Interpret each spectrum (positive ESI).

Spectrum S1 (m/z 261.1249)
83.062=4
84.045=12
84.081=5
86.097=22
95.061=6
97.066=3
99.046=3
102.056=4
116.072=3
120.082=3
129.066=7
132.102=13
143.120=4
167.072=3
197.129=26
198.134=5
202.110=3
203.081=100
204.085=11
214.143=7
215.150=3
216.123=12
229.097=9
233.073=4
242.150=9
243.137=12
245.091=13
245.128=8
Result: Fragments with one fitting formula: 132.102 C6H14NO2+, 129.066 C5H9N2O2+, 95.061 C5H7N2+, 86.097 C5H12N+, 84.045 C4H6NO+. Often a marker: 86.097 (leucine or isoleucine immonium); isomers are possible. No formula scored well. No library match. Observed at 37 s.

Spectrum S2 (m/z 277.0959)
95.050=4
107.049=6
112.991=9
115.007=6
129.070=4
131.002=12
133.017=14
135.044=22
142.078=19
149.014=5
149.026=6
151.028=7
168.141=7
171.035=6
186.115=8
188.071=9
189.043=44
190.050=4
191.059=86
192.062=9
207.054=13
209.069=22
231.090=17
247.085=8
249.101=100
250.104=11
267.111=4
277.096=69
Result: Reads as calcium adduct ion (CaC10H21O6+). Confidence 0.94. Observed at 103 s.

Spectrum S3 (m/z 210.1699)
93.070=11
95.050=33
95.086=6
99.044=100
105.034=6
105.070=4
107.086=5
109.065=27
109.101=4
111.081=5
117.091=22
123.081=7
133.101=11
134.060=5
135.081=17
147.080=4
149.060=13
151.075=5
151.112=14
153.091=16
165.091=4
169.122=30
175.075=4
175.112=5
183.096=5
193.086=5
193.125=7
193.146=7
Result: Best ion formula, uncertain: C9H24NO4+. Another ion of the same compound would help confirm this. Confidence 0.70. Observed at 105 s.
Peak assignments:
  93.070: C7H9+
  95.050: C6H7O+
  95.086: C7H11+
  99.044: C5H7O2+
  105.070: C8H9+
  107.086: C8H11+
  109.065: C7H9O+
  111.081: C7H11O+ (C2H13NO3 lost)
  117.091: C6H13O2+ (C3H11NO2 lost)

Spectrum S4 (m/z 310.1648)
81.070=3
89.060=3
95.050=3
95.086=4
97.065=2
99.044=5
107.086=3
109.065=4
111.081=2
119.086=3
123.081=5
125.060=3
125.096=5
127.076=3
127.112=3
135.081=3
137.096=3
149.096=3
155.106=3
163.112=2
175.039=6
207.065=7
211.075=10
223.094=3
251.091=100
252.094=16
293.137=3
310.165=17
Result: [M]+ of C16H24NO5, probably Sinapine, COc1cc(C=CC(=O)OCC[N+](C)(C)C)cc(OC)c1O. A better scan would help confirm this. Confidence 0.86. Observed at 124 s.
Peak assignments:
  99.044: C5H7O2+
  109.065: C7H9O+
  207.065: C11H11O4+
  211.075: C14H11O2+ (C2H13NO3 lost)
  251.091: C13H15O5+ (C3H9N lost)
  310.165: C16H24NO5+ (precursor)
Ranked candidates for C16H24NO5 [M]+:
  Sinapine, COc1cc(C=CC(=O)OCC[N+](C)(C)C)cc(OC)c1O 0.86
  not listed 0.14

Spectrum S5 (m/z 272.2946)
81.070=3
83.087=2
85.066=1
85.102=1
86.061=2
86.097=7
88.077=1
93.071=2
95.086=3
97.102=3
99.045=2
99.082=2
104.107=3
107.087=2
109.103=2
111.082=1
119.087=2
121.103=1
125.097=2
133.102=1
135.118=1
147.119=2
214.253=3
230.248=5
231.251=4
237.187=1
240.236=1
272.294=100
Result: Composition C17H38NO+; not identified further. Observed at 290 s.

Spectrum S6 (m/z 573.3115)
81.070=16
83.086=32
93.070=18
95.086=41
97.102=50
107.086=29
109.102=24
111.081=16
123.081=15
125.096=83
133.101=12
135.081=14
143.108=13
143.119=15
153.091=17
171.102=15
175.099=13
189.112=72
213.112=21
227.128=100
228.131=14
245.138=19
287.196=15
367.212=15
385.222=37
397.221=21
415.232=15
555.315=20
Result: Best ion formula, uncertain: C38H41N2O3+. Another ion of the same compound would help confirm this. Confidence 0.57. Observed at 297 s.
Peak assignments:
  81.070: C6H9+
  83.086: C6H11+
  93.070: C7H9+
  95.086: C7H11+
  97.102: C7H13+
  107.086: C8H11+
  109.102: C8H13+
  111.081: C7H11O+
  133.101: C10H13+
  153.091: C9H13O2+
  171.102: C9H15O3+
  175.099: C11H13NO+•

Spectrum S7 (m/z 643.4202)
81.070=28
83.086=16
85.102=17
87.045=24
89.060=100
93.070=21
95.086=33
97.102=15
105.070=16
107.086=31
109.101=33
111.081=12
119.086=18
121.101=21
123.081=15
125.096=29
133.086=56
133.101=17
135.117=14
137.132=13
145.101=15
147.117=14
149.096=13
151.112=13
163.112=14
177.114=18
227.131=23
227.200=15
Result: Tentative formulas, best first: C38H59O8+ (91% of fragment height). Top candidate: [M+H]+ of C38H58O8. Assuming C38H59O8+: peaks explained: 227.200 C14H27O2+, 163.112 C11H15O+, 151.112 C10H15O+, 149.096 C10H13O+, 147.117 C11H15+, 145.101 C11H13+, 137.132 C10H17+, 135.117 C10H15+, 133.101 C10H13+, 119.086 C9H11+, 111.081 C7H11O+, 109.101 C8H13+, 107.086 C8H11+, 105.070 C8H9+, 97.102 C7H13+, 95.086 C7H11+, 93.070 C7H9+, 87.045 C4H7O2+, 85.102 C6H13+, 83.086 C6H11+, 81.070 C6H9+. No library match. Observed at 312 s.

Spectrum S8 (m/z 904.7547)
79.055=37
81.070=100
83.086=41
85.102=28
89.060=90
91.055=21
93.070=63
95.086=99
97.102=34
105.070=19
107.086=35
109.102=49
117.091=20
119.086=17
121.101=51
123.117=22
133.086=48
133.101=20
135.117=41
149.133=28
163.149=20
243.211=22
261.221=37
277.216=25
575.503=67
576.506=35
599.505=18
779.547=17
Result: Best ion formula, uncertain: C53H103NNaO8+. Another ion of the same compound would help confirm this. Confidence 0.66. Observed at 377 s.
Peak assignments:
  79.055: C6H7+
  81.070: C6H9+
  83.086: C6H11+
  85.102: C6H13+
  91.055: C7H7+
  93.070: C7H9+
  95.086: C7H11+
  97.102: C7H13+
  105.070: C8H9+
  107.086: C8H11+
  109.102: C8H13+
  117.091: C6H13O2+
  119.086: C9H11+
  123.117: C9H15+
  133.101: C10H13+
  135.117: C10H15+
  149.133: C11H17+
  163.149: C12H19+
  243.211: C18H27+
  261.221: C18H29O+
  277.216: C18H29O2+

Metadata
Listed for the study as a whole: Homo sapiens, environmental samples
Instrument: Orbitrap (Q-Exactive)
Preparation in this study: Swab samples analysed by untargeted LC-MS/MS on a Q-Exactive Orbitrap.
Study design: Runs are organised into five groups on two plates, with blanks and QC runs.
Material: swab
